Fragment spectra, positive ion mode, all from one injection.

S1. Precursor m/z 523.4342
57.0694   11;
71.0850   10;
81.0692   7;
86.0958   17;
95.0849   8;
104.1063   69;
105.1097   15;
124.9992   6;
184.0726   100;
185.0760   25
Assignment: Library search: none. No formula scored well. Fragments with one fitting formula: 104.1063 C5H14NO+, 95.0849 C7H11+, 86.0958 C5H12N+, 71.0850 C5H11+, 57.0694 C4H9+. Often a marker: 104.1063 (choline); isomers are possible. RT 14.1 min.

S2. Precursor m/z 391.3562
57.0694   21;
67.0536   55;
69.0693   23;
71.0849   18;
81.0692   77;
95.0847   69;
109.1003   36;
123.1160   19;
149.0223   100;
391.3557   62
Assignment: Ion formula C26H47O2+; adduct and structure open. Class: Fatty Acyls. Confidence 0.98. RT 13.9 min.

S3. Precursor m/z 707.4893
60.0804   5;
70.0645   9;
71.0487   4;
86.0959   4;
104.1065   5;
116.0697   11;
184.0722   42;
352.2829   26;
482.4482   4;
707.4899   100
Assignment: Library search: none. No formula scored well. Fragments with one fitting formula: 116.0697 C5H10NO2+, 104.1065 C5H14NO+, 86.0959 C5H12N+, 70.0645 C4H8N+, 60.0804 C3H10N+. Often a marker: 70.0645 (proline immonium); isomers are possible. RT 13.5 min.

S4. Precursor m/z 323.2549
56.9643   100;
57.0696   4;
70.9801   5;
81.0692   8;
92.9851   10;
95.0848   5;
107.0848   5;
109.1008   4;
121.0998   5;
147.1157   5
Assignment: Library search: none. No formula scored well. Fragments with one fitting formula: 95.0848 C7H11+, 81.0692 C6H9+. RT 14.1 min.

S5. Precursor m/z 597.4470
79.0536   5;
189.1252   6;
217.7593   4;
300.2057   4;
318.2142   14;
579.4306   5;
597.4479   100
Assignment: Likely formula C36H62O5 ([M+Na]+, ion C36H62NaO5+). A better scan would help confirm this. Confidence 0.72. RT 14.1 min.

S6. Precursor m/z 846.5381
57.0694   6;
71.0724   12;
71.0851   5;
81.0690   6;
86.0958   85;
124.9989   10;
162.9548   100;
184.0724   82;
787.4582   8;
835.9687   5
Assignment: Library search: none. No formula scored well. Fragments with one fitting formula: 86.0958 C5H12N+, 81.0690 C6H9+, 57.0694 C4H9+. RT 13.7 min.

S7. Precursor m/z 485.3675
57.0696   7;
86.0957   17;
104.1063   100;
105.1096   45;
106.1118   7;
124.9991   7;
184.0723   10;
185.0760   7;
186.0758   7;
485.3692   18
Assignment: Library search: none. No formula scored well. Fragments with one fitting formula: 104.1063 C5H14NO+, 86.0957 C5H12N+, 57.0696 C4H9+. Often a marker: 104.1063 (choline); isomers are possible. RT 13.6 min.

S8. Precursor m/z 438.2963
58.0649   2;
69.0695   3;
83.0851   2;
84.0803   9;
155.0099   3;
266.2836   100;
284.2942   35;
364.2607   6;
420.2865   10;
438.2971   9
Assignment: Ion formula C21H45NO6P+; adduct and structure open. RT 13.4 min.

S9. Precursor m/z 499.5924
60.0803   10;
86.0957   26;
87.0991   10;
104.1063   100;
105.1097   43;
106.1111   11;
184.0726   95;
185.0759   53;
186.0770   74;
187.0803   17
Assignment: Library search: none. No formula scored well. Fragments with one fitting formula: 104.1063 C5H14NO+, 86.0957 C5H12N+, 60.0803 C3H10N+. Often a marker: 104.1063 (choline); isomers are possible. RT 13.3 min.

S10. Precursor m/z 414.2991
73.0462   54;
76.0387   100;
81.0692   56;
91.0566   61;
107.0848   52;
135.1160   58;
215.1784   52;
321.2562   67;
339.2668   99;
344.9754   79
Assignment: [M+H-2H2O]+ of C26H43NO5; best candidate, uncertain: glycodeoxycholic acid, CC(CCC(=O)NCC(=O)O)C1CCC2C3CCC4CC(O)CCC4(C)C3CC(O)C12C. Class: Steroids and steroid derivatives. Confidence 0.60. RT 13.8 min.
Ranked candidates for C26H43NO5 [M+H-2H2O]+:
- glycodeoxycholic acid, CC(CCC(=O)NCC(=O)O)C1CCC2C3CCC4CC(O)CCC4(C)C3CC(O)C12C, p=0.60
- Glycoursodeoxycholic acid, CC(CCC(=O)NCC(=O)O)C1CCC2C3C(O)CC4CC(O)CCC4(C)C3CCC12C, p=0.05
- not listed, p=0.35

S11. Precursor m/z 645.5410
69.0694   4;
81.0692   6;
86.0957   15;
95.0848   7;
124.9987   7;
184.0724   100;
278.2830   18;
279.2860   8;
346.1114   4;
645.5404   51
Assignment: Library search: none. No formula scored well. Fragments with one fitting formula: 95.0848 C7H11+, 86.0957 C5H12N+, 81.0692 C6H9+. RT 13.9 min.

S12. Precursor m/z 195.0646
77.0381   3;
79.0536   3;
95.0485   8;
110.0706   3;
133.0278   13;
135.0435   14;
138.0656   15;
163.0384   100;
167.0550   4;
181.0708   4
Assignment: [M+H]+ of C10H10O4; probably Dimethyl phthalate, COC(=O)c1ccccc1C(=O)OC or a near isomer. Class: Benzene and substituted derivatives. Confidence 0.70. RT 13.3 min.
Ranked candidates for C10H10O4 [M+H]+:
- Dimethyl phthalate, COC(=O)c1ccccc1C(=O)OC, p=0.40
- 3,3-dimethoxy-2-benzofuran-1-one, COC1(OC)OC(=O)c2ccccc21, p=0.03
- not listed, p=0.57

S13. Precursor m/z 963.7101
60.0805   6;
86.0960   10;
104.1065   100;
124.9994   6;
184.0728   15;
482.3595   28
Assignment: Tentative composition C48H105N2O12P2+. Class: Glycerophospholipids. Confidence 0.89. RT 13.5 min.

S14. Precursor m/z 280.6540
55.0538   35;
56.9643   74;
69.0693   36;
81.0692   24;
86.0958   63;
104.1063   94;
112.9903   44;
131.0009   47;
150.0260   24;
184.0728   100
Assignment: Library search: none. No formula scored well. Fragments with one fitting formula: 69.0693 C5H9+, 55.0538 C4H7+. RT 13.3 min.

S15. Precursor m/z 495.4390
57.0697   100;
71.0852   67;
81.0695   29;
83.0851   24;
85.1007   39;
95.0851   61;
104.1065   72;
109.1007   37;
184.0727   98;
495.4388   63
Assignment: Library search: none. No formula scored well. Fragments with one fitting formula: 104.1065 C5H14NO+, 95.0851 C7H11+, 85.1007 C6H13+, 71.0852 C5H11+, 57.0697 C4H9+. Often a marker: 104.1065 (choline); isomers are possible. RT 13.8 min.

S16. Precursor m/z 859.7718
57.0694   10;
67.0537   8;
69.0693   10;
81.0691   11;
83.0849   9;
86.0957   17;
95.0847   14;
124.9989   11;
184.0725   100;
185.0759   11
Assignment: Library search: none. No formula scored well. Fragments with one fitting formula: 95.0847 C7H11+, 86.0957 C5H12N+, 81.0691 C6H9+, 69.0693 C5H9+, 57.0694 C4H9+. RT 13.9 min.

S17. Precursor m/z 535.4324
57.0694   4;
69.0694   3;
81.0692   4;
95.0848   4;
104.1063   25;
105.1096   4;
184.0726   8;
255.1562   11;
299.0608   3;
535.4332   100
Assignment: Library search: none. No formula scored well. Fragments with one fitting formula: 104.1063 C5H14NO+, 95.0848 C7H11+, 81.0692 C6H9+, 69.0694 C5H9+, 57.0694 C4H9+. Often a marker: 104.1063 (choline); isomers are possible. RT 13.9 min.

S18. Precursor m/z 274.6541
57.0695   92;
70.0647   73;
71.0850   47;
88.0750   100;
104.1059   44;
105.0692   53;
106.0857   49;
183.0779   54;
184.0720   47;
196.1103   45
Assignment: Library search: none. No formula scored well. Fragments with one fitting formula: 71.0850 C5H11+, 70.0647 C4H8N+, 57.0695 C4H9+. Often a marker: 70.0647 (proline immonium); isomers are possible. RT 13.5 min.

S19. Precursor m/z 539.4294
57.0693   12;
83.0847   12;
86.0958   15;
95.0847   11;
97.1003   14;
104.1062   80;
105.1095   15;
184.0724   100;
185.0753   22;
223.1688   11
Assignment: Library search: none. No formula scored well. Fragments with one fitting formula: 104.1062 C5H14NO+, 97.1003 C7H13+, 86.0958 C5H12N+, 83.0847 C6H11+, 57.0693 C4H9+. Often a marker: 104.1062 (choline); isomers are possible. RT 13.9 min.

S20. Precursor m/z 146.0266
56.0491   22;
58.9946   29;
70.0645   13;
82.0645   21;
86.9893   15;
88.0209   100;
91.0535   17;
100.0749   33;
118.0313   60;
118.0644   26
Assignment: Likely formula C5H7NO2S ([M+H]+, ion C5H8NO2S+). Confidence 0.77. RT 13.4 min.
Ranked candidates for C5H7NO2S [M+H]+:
- 2-oxo-2-(1,3-thiazolidin-4-yl)acetaldehyde, O=CC(=O)C1CSCN1, p=0.06
- 2-oxo-2-(1,3-thiazolidin-5-yl)acetaldehyde, O=CC(=O)C1CNCS1, p=0.06
- not listed, p=0.88

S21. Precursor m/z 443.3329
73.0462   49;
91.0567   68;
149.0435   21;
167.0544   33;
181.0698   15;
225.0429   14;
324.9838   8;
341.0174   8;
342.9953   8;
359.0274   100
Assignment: Reads as siloxane background ion. Confidence 0.95. RT 13.6 min.

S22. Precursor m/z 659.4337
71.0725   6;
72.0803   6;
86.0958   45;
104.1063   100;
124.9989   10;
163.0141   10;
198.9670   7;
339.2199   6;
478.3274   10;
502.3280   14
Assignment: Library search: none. No formula scored well. Fragments with one fitting formula: 104.1063 C5H14NO+, 86.0958 C5H12N+, 72.0803 C4H10N+. Often a marker: 104.1063 (choline); isomers are possible. RT 13.4 min.

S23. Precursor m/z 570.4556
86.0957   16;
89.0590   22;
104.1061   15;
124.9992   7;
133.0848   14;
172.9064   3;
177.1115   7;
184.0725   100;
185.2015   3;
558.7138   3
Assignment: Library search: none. No formula scored well. Fragments with one fitting formula: 133.0848 C6H13O3+, 104.1061 C5H14NO+, 89.0590 C4H9O2+, 86.0957 C5H12N+. Often a marker: 104.1061 (choline), 89.0590 (polyethylene glycol unit); isomers are possible. RT 13.6 min.

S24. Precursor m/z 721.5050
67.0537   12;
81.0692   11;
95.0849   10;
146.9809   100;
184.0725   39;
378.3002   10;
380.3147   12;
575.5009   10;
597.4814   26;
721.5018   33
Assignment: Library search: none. No formula scored well. Fragments with one fitting formula: 95.0849 C7H11+, 81.0692 C6H9+, 67.0537 C5H7+. RT 13.8 min.

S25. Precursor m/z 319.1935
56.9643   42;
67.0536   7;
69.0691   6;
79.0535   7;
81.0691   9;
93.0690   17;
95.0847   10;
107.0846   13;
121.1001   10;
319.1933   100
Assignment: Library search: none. No formula scored well. Fragments with one fitting formula: 121.1001 C9H13+, 107.0846 C8H11+, 95.0847 C7H11+, 93.0690 C7H9+, 81.0691 C6H9+. RT 13.9 min.

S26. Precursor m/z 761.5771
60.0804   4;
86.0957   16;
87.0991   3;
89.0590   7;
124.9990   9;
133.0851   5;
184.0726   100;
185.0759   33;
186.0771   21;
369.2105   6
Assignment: Tentative composition C41H82N2O8P+. Another ion of the same compound would help confirm this. Confidence 0.51. RT 13.8 min.

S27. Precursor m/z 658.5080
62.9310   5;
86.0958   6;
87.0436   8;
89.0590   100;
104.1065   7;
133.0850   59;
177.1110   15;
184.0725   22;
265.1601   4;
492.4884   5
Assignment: Likely formula C33H68O11 ([M+NH4]+, ion C33H72NO11+). Class: Organooxygen compounds. Confidence 0.75. RT 13.6 min.
Ranked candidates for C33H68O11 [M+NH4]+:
- C13-Alcohol-10-ethoxylate, CCCCCCCCCCCCCOCCOCCOCCOCCOCCOCCOCCOCCOCCOCCO, p=0.22
- CCCCCCCCCCCC(C)OCCOCCOCCOCCOCCOCCOCCOCCOCCOCCO, p=0.20
- CC(C)CCCCCCCCCCOCCOCCOCCOCCOCCOCCOCCOCCOCCOCCO, p=0.05
- not listed, p=0.53

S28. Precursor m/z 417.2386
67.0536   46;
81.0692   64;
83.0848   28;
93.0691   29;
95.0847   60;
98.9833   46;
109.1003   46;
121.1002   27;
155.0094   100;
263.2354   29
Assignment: Assigned ions: 155.0094 C3H8O5P+, 109.1003 C8H13+, 98.9833 H4O4P+, 95.0847 C7H11+, 81.0692 C6H9+, 67.0536 C5H7+. Tentative composition C21H38O6P+. Confidence 0.64. RT 14.0 min.
Ranked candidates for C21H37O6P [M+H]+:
- CPA(18:2(9Z,12Z)/0:0), CCCCCC=CCC=CCCCCCCCC(=O)OCC1COP(=O)(O)O1, p=0.31
- not listed, p=0.69

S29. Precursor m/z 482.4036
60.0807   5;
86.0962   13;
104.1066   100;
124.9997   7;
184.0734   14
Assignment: Tentative composition C25H56NO7+. Confidence 0.75. RT 13.5 min.

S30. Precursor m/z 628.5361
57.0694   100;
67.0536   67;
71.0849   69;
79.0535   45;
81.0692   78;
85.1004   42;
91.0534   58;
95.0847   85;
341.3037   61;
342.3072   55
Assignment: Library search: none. No formula scored well. Fragments with one fitting formula: 95.0847 C7H11+, 81.0692 C6H9+, 71.0849 C5H11+, 67.0536 C5H7+, 57.0694 C4H9+. RT 13.9 min.

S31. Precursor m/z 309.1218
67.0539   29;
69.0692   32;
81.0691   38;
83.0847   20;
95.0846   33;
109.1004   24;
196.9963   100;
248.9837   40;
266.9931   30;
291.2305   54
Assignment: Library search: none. No formula scored well. Fragments with one fitting formula: 109.1004 C8H13+, 95.0846 C7H11+, 81.0691 C6H9+, 69.0692 C5H9+, 67.0539 C5H7+. RT 14.1 min.

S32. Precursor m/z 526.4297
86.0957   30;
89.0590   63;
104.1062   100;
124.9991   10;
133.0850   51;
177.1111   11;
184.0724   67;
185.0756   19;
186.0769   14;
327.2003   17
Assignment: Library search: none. No formula scored well. Fragments with one fitting formula: 133.0850 C6H13O3+, 104.1062 C5H14NO+, 89.0590 C4H9O2+, 86.0957 C5H12N+. Often a marker: 133.0850 (polyethylene glycol unit), 104.1062 (choline), 89.0590 (polyethylene glycol unit); isomers are possible. RT 13.5 min.

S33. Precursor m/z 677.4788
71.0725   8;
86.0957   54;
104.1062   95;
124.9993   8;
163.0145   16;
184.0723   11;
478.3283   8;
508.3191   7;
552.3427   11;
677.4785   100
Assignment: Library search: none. No formula scored well. Fragments with one fitting formula: 104.1062 C5H14NO+, 86.0957 C5H12N+. Often a marker: 104.1062 (choline); isomers are possible. RT 13.7 min.

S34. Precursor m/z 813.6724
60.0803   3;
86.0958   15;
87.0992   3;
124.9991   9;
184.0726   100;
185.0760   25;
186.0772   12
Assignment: Tentative composition C47H92N2O6P+. What was isolated is the M+2 isotope of that ion. Confidence 0.50. RT 13.7 min.

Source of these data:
Species: Homo sapiens
MS platform: Orbitrap Fusion Lumos
Study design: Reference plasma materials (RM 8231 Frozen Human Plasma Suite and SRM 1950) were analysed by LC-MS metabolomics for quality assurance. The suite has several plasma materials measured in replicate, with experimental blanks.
Extract: cold ethanol protein precipitation
Material: plasma (NIST RM 8231 suite)
Group: suite 3 material C
Method: C18 HSS T3, positive mode
Data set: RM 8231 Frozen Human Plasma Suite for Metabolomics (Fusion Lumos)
